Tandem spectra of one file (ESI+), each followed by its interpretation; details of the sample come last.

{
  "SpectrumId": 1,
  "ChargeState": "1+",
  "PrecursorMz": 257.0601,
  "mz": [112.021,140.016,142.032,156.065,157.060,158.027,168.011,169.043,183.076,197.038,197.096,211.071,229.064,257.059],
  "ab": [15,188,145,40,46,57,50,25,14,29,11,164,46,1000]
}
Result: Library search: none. Formula: undetermined. Precursor loses CO to 229.064, C2H4O2 to 197.038. Fragments with one fitting formula: 157.060 C6H9N2O3+, 156.065 C7H10NO3+. Elutes at 5.4 min.

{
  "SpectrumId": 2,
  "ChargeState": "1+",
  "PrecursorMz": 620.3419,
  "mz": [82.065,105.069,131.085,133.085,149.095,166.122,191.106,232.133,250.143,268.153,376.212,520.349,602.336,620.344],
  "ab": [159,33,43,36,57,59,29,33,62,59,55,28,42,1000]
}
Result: Tentative composition C33H50NO10+. (p = 0.81). Elutes at 5.4 min.
Annotated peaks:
  82.065 C5H8N+
  105.069 C8H9+
  131.085 C10H11+
  133.085 C6H13O3+
  149.095 C10H13O+
  166.122 C10H16NO+
  191.106 C12H15O2+
  232.133 C14H18NO2+
  250.143 C14H20NO3+
  268.153 C14H22NO4+
  620.344 C33H50NO10+ (precursor)

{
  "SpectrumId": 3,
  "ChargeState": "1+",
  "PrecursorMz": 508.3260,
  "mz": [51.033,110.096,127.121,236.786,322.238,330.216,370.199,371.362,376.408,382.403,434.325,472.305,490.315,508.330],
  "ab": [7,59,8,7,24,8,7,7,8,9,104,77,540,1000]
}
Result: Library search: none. Ranked ion formulas (unconfirmed): C28H46NO7+, score 0.92. Top candidate: [M+H]+ of C28H45NO7. Assuming C28H46NO7+: fragment formulas: 490.315 C28H44NO6+, 472.305 C28H42NO5+, 434.325 C26H44NO4+, 110.096 C7H12N+. Precursor loses H2O to 490.315, 2 H2O to 472.305, C2H2O3 to 434.325. Elutes at 5.5 min.

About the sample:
Acquired on: Q Exactive
Study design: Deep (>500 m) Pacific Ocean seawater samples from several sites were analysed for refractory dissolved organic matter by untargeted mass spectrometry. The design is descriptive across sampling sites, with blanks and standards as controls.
Sample metadata: run type: standard
Title: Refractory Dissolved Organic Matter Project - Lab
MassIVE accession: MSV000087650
